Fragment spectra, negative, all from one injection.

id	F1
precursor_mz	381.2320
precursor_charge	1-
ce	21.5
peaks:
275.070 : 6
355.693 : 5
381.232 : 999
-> Tentative composition C18H37O6S-. This ion alone may not settle the call. It comes off at 2.9 min.

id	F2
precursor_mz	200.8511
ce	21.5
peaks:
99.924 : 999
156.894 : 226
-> Likely inorganic or metal-containing ion. A better scan would help confirm this. The spectrum may be mixed. It comes off at 2.9 min.

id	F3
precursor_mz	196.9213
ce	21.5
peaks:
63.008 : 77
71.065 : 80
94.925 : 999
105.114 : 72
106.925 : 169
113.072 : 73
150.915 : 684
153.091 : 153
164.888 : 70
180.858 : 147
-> Likely inorganic or metal-containing ion. It comes off at 2.9 min.

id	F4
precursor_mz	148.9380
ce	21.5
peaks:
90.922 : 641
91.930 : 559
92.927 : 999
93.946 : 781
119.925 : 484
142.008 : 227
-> Likely inorganic or metal-containing ion. The spectrum may be mixed. It comes off at 2.9 min.

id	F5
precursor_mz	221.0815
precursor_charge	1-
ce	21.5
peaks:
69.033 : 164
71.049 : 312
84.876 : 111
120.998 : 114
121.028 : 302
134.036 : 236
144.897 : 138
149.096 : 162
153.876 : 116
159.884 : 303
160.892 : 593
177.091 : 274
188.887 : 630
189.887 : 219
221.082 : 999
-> [M-H]- of C12H14O4; best candidate, uncertain: Monobutyl phthalate, CCCCOC(=O)c1ccccc1C(=O)O. It comes off at 2.9 min.

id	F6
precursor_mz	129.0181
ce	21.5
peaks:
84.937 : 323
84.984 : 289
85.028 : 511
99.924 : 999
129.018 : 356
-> Likely inorganic or metal-containing ion. The spectrum may be mixed. It comes off at 2.9 min.

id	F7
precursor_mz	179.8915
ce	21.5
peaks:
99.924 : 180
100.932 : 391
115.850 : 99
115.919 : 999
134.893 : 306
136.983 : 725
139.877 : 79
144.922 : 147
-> Likely inorganic or metal-containing ion. It comes off at 2.9 min.

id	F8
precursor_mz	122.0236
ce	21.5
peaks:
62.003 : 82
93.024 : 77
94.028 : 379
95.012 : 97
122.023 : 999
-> Likely inorganic or metal-containing ion. A better scan would help confirm this. It comes off at 2.9 min.

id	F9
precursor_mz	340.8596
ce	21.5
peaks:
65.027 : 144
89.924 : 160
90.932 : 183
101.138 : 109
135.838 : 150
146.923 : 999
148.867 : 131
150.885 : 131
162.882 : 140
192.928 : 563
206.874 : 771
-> Likely inorganic or metal-containing ion. The spectrum may be mixed. It comes off at 2.9 min.

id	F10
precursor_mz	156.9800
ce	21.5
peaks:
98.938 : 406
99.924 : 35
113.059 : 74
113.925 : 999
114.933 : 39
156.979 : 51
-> Likely inorganic or metal-containing ion. It comes off at 2.9 min.

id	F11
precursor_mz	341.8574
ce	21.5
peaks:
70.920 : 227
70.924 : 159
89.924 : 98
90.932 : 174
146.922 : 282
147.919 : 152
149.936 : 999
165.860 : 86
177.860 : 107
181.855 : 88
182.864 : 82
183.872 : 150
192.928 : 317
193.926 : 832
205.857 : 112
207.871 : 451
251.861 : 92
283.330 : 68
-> Likely inorganic or metal-containing ion. It comes off at 2.9 min.

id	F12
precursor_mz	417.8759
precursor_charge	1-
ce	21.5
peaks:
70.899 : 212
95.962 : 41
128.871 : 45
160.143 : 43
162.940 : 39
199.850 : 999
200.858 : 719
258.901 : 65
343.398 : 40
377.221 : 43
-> Likely inorganic or metal-containing ion. It comes off at 2.9 min.

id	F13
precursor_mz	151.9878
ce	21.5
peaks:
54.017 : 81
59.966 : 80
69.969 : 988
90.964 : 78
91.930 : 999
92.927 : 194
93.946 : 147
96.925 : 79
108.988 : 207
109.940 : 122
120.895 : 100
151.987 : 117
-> Likely inorganic or metal-containing ion. It comes off at 3.0 min.

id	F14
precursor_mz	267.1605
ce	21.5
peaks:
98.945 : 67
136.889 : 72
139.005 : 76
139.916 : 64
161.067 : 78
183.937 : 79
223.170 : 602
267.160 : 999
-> Tentative composition C15H23O4-. It comes off at 3.0 min.
Peak formulas, by exact mass: 267.160 = C15H23O4- precursor; 223.170 = C14H23O2- (loss of CO2)

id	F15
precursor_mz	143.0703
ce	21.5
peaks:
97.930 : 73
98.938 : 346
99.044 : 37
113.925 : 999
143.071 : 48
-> Likely inorganic or metal-containing ion. The spectrum may be mixed. It comes off at 3.0 min.

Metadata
Species: Solanum lycopersicum
MS platform: Thermo Q Exactive Plus Orbitrap
Study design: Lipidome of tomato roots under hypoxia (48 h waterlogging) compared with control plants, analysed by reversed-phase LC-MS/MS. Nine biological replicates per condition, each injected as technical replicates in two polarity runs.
Sample metadata: strain: Moneymaker; treatment: hypoxia (48 h waterlogging); extract: isopropanol/chloroform/methanol lipid extraction; method: C30 reversed phase, negative mode; material: roots
Dataset: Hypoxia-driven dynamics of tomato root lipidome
